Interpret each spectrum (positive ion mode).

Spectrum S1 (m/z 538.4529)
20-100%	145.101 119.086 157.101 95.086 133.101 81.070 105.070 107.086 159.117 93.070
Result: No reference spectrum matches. Formula: undetermined. By mass alone: 159.117 C12H15+, 157.101 C12H13+, 145.101 C11H13+, 133.101 C10H13+, 119.086 C9H11+, 107.086 C8H11+, 105.070 C8H9+, 95.086 C7H11+, 93.070 C7H9+, 81.070 C6H9+. Eluted at 13.5 min.

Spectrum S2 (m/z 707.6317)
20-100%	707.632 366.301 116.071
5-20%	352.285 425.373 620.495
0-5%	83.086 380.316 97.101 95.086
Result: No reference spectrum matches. Formula candidates: C43H83N2O5+ (score 0.26, explains 92%). By mass alone: 116.071 C5H10NO2+, 97.101 C7H13+, 95.086 C7H11+, 83.086 C6H11+. Eluted at 13.4 min.

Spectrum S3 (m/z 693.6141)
20-100%	693.614 [C42H81N2O5+ precursor] 352.285 [C21H38NO3+] 116.071 [C5H10NO2+]
5-20%	411.358 [C24H47N2O3+]
0-5%	237.221 [C16H29O+] 83.086 [C6H11+] 97.101 [C7H13+] 306.279 [C20H36NO+] 121.101 [C9H13+] 81.070
Result: Likely formula C42H80N2O5 ([M+H]+, ion C42H81N2O5+). Class: Carboxylic acids and derivatives. This scan alone may not settle the call. Eluted at 13.6 min.
Chance of each structure for C42H80N2O5 [M+H]+: CCCCCCCCC=CCCCCCCCC(=O)OC(CCCCCCCCCC)CCCCCCCC(=O)NC(CCCN)C(=O)O: 0.10 | CCCCCCCCC=CCCCCCCCC(=O)OC(CCCCCCCCCCCCCCCC)CC(=O)NC(CCCN)C(=O)O (in silico): 0.05 | CCCCCCCCCCCCCCCC(CC(=O)NC(CCCN)C(=O)O)OC(=O)CCCCCCCCCC1CC1CCCCCC: 0.03 | none of these: 0.82

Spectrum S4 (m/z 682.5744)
20-100%	682.576 [C39H76N3O6+ precursor] 236.149 [C10H22NO5+] 458.385 [C26H52NO5+] 115.087 [C5H11N2O+]
5-20%	472.363 [C26H50NO6+] 144.102 [C7H14NO2+] 446.385 [C25H52NO5+] 116.071 [C5H10NO2+] 454.355 [C26H48NO5+] 428.337 [C24H46NO5+]
Result: Likely formula C39H75N3O6 ([M+H]+, ion C39H76N3O6+). This scan alone may not settle the call. Eluted at 13.5 min.
Chance of each structure for C39H75N3O6 [M+H]+: CC(C)CCCCCCCCCCCC(=O)OC(CCCCCCCCCCCC(C)C)CC(=O)NCC(=O)NC(CCCN)C(=O)O (in silico): 0.15 | none of these: 0.85

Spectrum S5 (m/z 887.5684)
20-100%	551.265 [C33H35N4O4+] 610.279 [C35H38N4O6+•] 887.563 [C55H75N4O6+ precursor] 611.286 [C35H39N4O6+]
5-20%	479.245 477.227 575.264 [C35H35N4O4+] 533.258 [C33H33N4O3+] 473.235 593.275 [C35H37N4O5+]
Result: Likely formula C55H74N4O6 ([M+H]+, ion C55H75N4O6+). Class: Tetrapyrroles and derivatives. Eluted at 13.4 min.

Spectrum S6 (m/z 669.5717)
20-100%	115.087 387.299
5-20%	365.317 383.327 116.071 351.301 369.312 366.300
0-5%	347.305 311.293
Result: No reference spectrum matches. Formula: undetermined. By mass alone: 116.071 C5H10NO2+, 115.087 C5H11N2O+. Eluted at 13.5 min.

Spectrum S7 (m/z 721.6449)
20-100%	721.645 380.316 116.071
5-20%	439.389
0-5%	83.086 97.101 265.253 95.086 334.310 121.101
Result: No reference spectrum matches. Formula candidates: C44H85N2O5+ (score 0.30, explains 96%). By mass alone: 116.071 C5H10NO2+, 97.101 C7H13+, 95.086 C7H11+, 83.086 C6H11+. Eluted at 13.6 min.

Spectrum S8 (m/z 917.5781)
20-100%	503.245 579.261 [C34H35N4O5+] 885.553 [C55H73N4O6+ (CH4O lost)] 565.245 [C33H33N4O5+] 639.282 [C36H39N4O7+] 607.255 [C35H35N4O6+] 917.568 521.253 552.273 465.228
Result: Ion formula probably C56H77N4O7+. Eluted at 13.4 min.
Chance of each structure for C56H76N4O7 [M+H]+: C=Cc1c(C)c2cc3nc(c4c5nc(cc6[nH]c(cc1[nH]2)c(C)c6CC)C(C)=C5C(=O)OC4(OC)C(=O)OC)C(CCC(=O)OCC=C(C)CCCC(C)CCCC(C)CCCC(C)C)C3C: 0.27 | C=Cc1c2[nH]c(c1C)C=C1N=C(C(=C(O)C(=O)OC)C3=NC(=CC4=NC(=C2)C(C)=C4CC)C(C)=C3C(=O)OC)C(CCC(=O)OCC=C(C)CCCC(C)CCCC(C)CCCC(C)C)C1C: 0.04 | none of these: 0.69

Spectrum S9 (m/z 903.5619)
20-100%	625.266 [C35H37N4O7+] 537.250 [C32H33N4O4+] 538.258 503.244 565.245 [C33H33N4O5+] 903.563 [C55H75N4O7+ precursor] 885.552 [C55H73N4O6+ (H2O lost)] 521.255 607.255 [C35H35N4O6+]
5-20%	547.233 [C33H31N4O4+]
Result: Likely formula C55H74N4O7 ([M+H]+, ion C55H75N4O7+). Class: Tetrapyrroles and derivatives. Eluted at 13.5 min.
Chance of each structure for C55H74N4O7 [M+H]+: C=Cc1c(C)c2cc3nc(c4c5nc(cc6[nH]c(cc1[nH]2)c(C)c6CC)C(C)=C5C(=O)OC4(O)C(=O)OC)C(CCC(=O)OCC=C(C)CCCC(C)CCCC(C)CCCC(C)C)C3C: 0.37 | none of these: 0.63

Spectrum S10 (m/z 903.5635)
20-100%	625.266 [C35H37N4O7+] 537.250 [C32H33N4O4+] 538.258 565.244 [C33H33N4O5+] 903.562 [C55H75N4O7+ precursor] 503.245 885.554 [C55H73N4O6+ (H2O lost)] 521.256 607.256 [C35H35N4O6+] 465.229
Result: Likely formula C55H74N4O7 ([M+H]+, ion C55H75N4O7+). Class: Tetrapyrroles and derivatives. Eluted at 13.4 min.
Chance of each structure for C55H74N4O7 [M+H]+: C=Cc1c(C)c2cc3nc(c4c5nc(cc6[nH]c(cc1[nH]2)c(C)c6CC)C(C)=C5C(=O)OC4(O)C(=O)OC)C(CCC(=O)OCC=C(C)CCCC(C)CCCC(C)CCCC(C)C)C3C: 0.36 | none of these: 0.64

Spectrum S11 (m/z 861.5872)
20-100%	861.589 [C54H77N4O5+ precursor] 583.292 [C34H39N4O5+] 582.284 [C34H38N4O5+•]
5-20%	553.280 [C33H37N4O4+] 567.294 437.234 509.256 [C31H33N4O3+]
0-5%	510.262 [C33H36NO4+] 523.271 [C32H35N4O3+] 479.245 [C30H31N4O2+]
Result: Ion formula probably C54H77N4O5+. This scan alone may not settle the call. Eluted at 13.3 min.
Chance of each structure for C54H76N4O5 [M+H]+: CCc1c(C)c2[nH]c1=Cc1[nH]c3c(c1C)C(=O)C(C(=O)OC)C3=C1NC(=Cc3[nH]c(c(C)c3C)C=2)C(C)C1CCC(=O)OCC=C(C)CCCC(C)CCCC(C)CCCC(C)C: 0.24 | C=CC1C2=NC(=C1C)C=C1N=C(C(CCC(=O)OCC=C(C)CCCC(C)CCCC(C)CCCC(C)C)C1C)C1C3N=C(C=C3C(=O)C1C(=O)OC)Cc1[nH]c(c(C)c1CC)C2: 0.08 | C=Cc1c2[nH]c(c1C)C=C1NC(=C3c4[nH]c(c(C)c4C(=O)C3C(O)OC)C=c3[nH]c(cc3CC)=C2)C(CCC(=O)OCC=C(C)CCCC(C)CCCC(C)CCCC(C)C)C1C: 0.03 | none of these: 0.65

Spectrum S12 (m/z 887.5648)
20-100%	551.266 [C33H35N4O4+] 610.279 [C35H38N4O6+•] 887.565 [C55H75N4O6+ precursor] 611.286 [C35H39N4O6+] 479.245
5-20%	477.227 593.279 [C35H37N4O5+] 533.253 575.265 [C35H35N4O4+] 473.235
Result: Likely formula C55H74N4O6 ([M+H]+, ion C55H75N4O6+). Eluted at 13.4 min.

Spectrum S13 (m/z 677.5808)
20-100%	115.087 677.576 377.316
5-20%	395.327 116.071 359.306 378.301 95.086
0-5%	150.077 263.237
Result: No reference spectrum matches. Formula candidates: C41H77N2O5+ (score 0.28, explains 87%). By mass alone: 116.071 C5H10NO2+, 115.087 C5H11N2O+, 95.086 C7H11+. Eluted at 13.5 min.

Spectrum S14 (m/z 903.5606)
20-100%	625.267 [C35H37N4O7+] 538.258 537.250 [C32H33N4O4+] 903.558 [C55H75N4O7+ precursor] 565.244 [C33H33N4O5+] 503.245 885.550 [C55H73N4O6+ (H2O lost)] 521.255 607.256 [C35H35N4O6+] 547.234 [C33H31N4O4+]
Result: Likely formula C55H74N4O7 ([M+H]+, ion C55H75N4O7+). Eluted at 13.4 min.
Chance of each structure for C55H74N4O7 [M+H]+: C=Cc1c(C)c2cc3nc(c4c5nc(cc6[nH]c(cc1[nH]2)c(C)c6CC)C(C)=C5C(=O)OC4(O)C(=O)OC)C(CCC(=O)OCC=C(C)CCCC(C)CCCC(C)CCCC(C)C)C3C: 0.36 | none of these: 0.64

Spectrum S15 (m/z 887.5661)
20-100%	551.265 [C33H35N4O4+] 610.279 [C35H38N4O6+•] 887.565 [C55H75N4O6+ precursor] 611.286 [C35H39N4O6+] 575.266 [C35H35N4O4+] 533.254 [C33H33N4O3+] 593.276 [C35H37N4O5+] 479.246
5-20%	477.228 609.267
Result: Likely formula C55H74N4O6 ([M+H]+, ion C55H75N4O6+). Class: Tetrapyrroles and derivatives. Eluted at 13.4 min.

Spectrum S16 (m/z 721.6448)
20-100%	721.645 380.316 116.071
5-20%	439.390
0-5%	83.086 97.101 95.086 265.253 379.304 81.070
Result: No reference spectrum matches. Formula candidates: C44H85N2O5+ (score 0.30, explains 96%). By mass alone: 116.071 C5H10NO2+, 97.101 C7H13+, 95.086 C7H11+, 83.086 C6H11+. Eluted at 13.4 min.

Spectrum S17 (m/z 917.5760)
20-100%	503.245 579.261 [C34H35N4O5+] 565.246 [C33H33N4O5+] 885.549 [C55H73N4O6+ (CH4O lost)] 639.282 [C36H39N4O7+] 607.255 [C35H35N4O6+] 917.566 552.274 521.254 547.233 [C33H31N4O4+]
Result: Ion formula probably C56H77N4O7+. Eluted at 13.4 min.
Chance of each structure for C56H76N4O7 [M+H]+: C=Cc1c(C)c2cc3nc(c4c5nc(cc6[nH]c(cc1[nH]2)c(C)c6CC)C(C)=C5C(=O)OC4(OC)C(=O)OC)C(CCC(=O)OCC=C(C)CCCC(C)CCCC(C)CCCC(C)C)C3C: 0.27 | C=Cc1c2[nH]c(c1C)C=C1N=C(C(=C(O)C(=O)OC)C3=NC(=CC4=NC(=C2)C(C)=C4CC)C(C)=C3C(=O)OC)C(CCC(=O)OCC=C(C)CCCC(C)CCCC(C)CCCC(C)C)C1C: 0.04 | none of these: 0.69

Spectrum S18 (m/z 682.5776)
20-100%	682.576 [C39H76N3O6+ precursor] 458.384 [C26H52NO5+] 236.149 [C10H22NO5+]
5-20%	115.087 [C5H11N2O+] 472.363 [C26H50NO6+] 144.102 [C7H14NO2+] 446.385 [C25H52NO5+] 116.071 [C5H10NO2+] 454.351 [C26H48NO5+]
0-5%	428.337 [C24H46NO5+]
Result: Likely formula C39H75N3O6 ([M+H]+, ion C39H76N3O6+). This scan alone may not settle the call. Eluted at 13.5 min.
Chance of each structure for C39H75N3O6 [M+H]+: CC(C)CCCCCCCCCCCC(=O)OC(CCCCCCCCCCCC(C)C)CC(=O)NCC(=O)NC(CCCN)C(=O)O (in silico): 0.15 | none of these: 0.85

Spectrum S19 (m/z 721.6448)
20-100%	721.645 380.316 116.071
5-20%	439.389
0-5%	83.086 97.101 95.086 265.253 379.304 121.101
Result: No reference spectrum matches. Formula candidates: C44H85N2O5+ (score 0.29, explains 96%). By mass alone: 116.071 C5H10NO2+, 97.101 C7H13+, 95.086 C7H11+, 83.086 C6H11+. Eluted at 13.5 min.

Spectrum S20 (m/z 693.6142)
20-100%	693.614 [C42H81N2O5+ precursor] 352.285 [C21H38NO3+] 116.071 [C5H10NO2+]
5-20%	411.358 [C24H47N2O3+]
0-5%	83.086 [C6H11+] 237.221 [C16H29O+] 97.101 [C7H13+] 306.279 [C20H36NO+] 121.101 [C9H13+] 308.295
Result: Likely formula C42H80N2O5 ([M+H]+, ion C42H81N2O5+). Class: Carboxylic acids and derivatives. This scan alone may not settle the call. Eluted at 13.4 min.
Chance of each structure for C42H80N2O5 [M+H]+: CCCCCCCCC=CCCCCCCCC(=O)OC(CCCCCCCCCC)CCCCCCCC(=O)NC(CCCN)C(=O)O: 0.12 | CCCCCCCCC=CCCCCCCCC(=O)OC(CCCCCCCCCCCCCCCC)CC(=O)NC(CCCN)C(=O)O (in silico): 0.05 | CCCCCCCCCCCCCCCC(CC(=O)NC(CCCN)C(=O)O)OC(=O)CCCCCCCCCC1CC1CCCCCC: 0.04 | none of these: 0.79

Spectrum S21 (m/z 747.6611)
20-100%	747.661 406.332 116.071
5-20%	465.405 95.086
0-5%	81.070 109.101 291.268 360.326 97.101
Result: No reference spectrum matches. Formula candidates: C46H87N2O5+ (score 0.28, explains 100%). By mass alone: 116.071 C5H10NO2+, 109.101 C8H13+, 95.086 C7H11+, 81.070 C6H9+. Eluted at 13.5 min.

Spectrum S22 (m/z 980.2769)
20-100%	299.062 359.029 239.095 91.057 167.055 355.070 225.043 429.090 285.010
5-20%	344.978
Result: Likely siloxane background ion. Eluted at 13.5 min.

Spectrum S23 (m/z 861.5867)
20-100%	861.588 [C54H77N4O5+ precursor] 583.293 [C34H39N4O5+] 567.298 [C34H39N4O4+]
5-20%	582.286 [C34H38N4O5+•] 553.281 [C33H37N4O4+] 437.233 421.238
0-5%	510.263 [C33H36NO4+] 91.905 479.239
Result: Likely formula C54H76N4O5 ([M+H]+, ion C54H77N4O5+). This scan alone may not settle the call. Eluted at 13.4 min.
Chance of each structure for C54H76N4O5 [M+H]+: CCc1c(C)c2[nH]c1=Cc1[nH]c3c(c1C)C(=O)C(C(=O)OC)C3=C1NC(=Cc3[nH]c(c(C)c3C)C=2)C(C)C1CCC(=O)OCC=C(C)CCCC(C)CCCC(C)CCCC(C)C: 0.28 | C=CC1C2=NC(=C1C)C=C1N=C(C(CCC(=O)OCC=C(C)CCCC(C)CCCC(C)CCCC(C)C)C1C)C1C3N=C(C=C3C(=O)C1C(=O)OC)Cc1[nH]c(c(C)c1CC)C2: 0.09 | C=Cc1c2[nH]c(c1C)C=C1NC(=C3c4[nH]c(c(C)c4C(=O)C3C(O)OC)C=c3[nH]c(cc3CC)=C2)C(CCC(=O)OCC=C(C)CCCC(C)CCCC(C)CCCC(C)C)C1C: 0.03 | none of these: 0.60

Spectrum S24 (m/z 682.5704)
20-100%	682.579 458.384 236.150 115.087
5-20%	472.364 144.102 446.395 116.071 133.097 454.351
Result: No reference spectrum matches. Formula: undetermined. By mass alone: 133.097 C5H13N2O2+, 116.071 C5H10NO2+, 115.087 C5H11N2O+. Eluted at 13.5 min.

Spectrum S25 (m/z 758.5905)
20-100%	671.522 758.591 [C44H81NNaO7+ precursor] 684.554
5-20%	113.060 [C6H9O2+] 389.266 [C22H38NaO4+]
0-5%	85.029 417.298 415.282 622.418
Result: Ion formula probably C44H81NNaO7+. This ion alone may not settle the call. Eluted at 13.4 min.

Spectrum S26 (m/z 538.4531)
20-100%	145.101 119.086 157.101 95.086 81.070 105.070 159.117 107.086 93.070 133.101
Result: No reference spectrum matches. Formula: undetermined. By mass alone: 159.117 C12H15+, 157.101 C12H13+, 145.101 C11H13+, 133.101 C10H13+, 119.086 C9H11+, 107.086 C8H11+, 105.070 C8H9+, 95.086 C7H11+, 93.070 C7H9+, 81.070 C6H9+. Eluted at 13.4 min.

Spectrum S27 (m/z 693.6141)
20-100%	693.614 [C42H81N2O5+ precursor] 352.285 [C21H38NO3+] 116.071 [C5H10NO2+]
5-20%	411.358 [C24H47N2O3+] 237.221 [C16H29O+]
0-5%	97.101 [C7H13+] 83.086 [C6H11+] 306.279 [C20H36NO+] 121.101 81.070
Result: Likely formula C42H80N2O5 ([M+H]+, ion C42H81N2O5+). Class: Carboxylic acids and derivatives. This scan alone may not settle the call. Eluted at 13.5 min.
Chance of each structure for C42H80N2O5 [M+H]+: CCCCCCCCC=CCCCCCCCC(=O)OC(CCCCCCCCCC)CCCCCCCC(=O)NC(CCCN)C(=O)O: 0.10 | CCCCCCCCC=CCCCCCCCC(=O)OC(CCCCCCCCCCCCCCCC)CC(=O)NC(CCCN)C(=O)O (in silico): 0.05 | CCCCCCCCCCCCCCCC(CC(=O)NC(CCCN)C(=O)O)OC(=O)CCCCCCCCCC1CC1CCCCCC: 0.03 | none of these: 0.82

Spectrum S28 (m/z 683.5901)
20-100%	115.087 [C5H11N2O+] 683.591 [C40H79N2O6+ precursor] 365.317 [C22H41N2O2+] 236.149 [C10H22NO5+]
5-20%	383.327 [C22H43N2O3+] 459.388 116.071 [C5H10NO2+] 458.384 [C26H52NO5+] 237.154 366.302 [C22H40NO3+]
Result: Likely formula C40H78N2O6 ([M+H]+, ion C40H79N2O6+). Class: Carboxylic acids and derivatives. This scan alone may not settle the call. Eluted at 13.3 min.

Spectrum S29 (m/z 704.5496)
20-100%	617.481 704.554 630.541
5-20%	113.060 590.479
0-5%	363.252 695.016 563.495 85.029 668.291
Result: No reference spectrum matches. Formula candidates: C42H74NO7+ (score 0.11, explains 81%). Eluted at 13.3 min.

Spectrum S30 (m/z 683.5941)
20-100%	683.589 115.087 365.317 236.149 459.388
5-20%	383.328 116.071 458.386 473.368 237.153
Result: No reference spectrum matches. Formula candidates: C40H79N2O6+ (score 0.26, explains 75%). By mass alone: 116.071 C5H10NO2+, 115.087 C5H11N2O+. Eluted at 13.4 min.

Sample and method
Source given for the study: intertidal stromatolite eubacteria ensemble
MS platform: Q Exactive
Preparation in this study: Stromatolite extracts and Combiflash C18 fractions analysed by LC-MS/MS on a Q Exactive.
Run details: flag: 3; material: stromatolite; setting: intertidal pool
Study: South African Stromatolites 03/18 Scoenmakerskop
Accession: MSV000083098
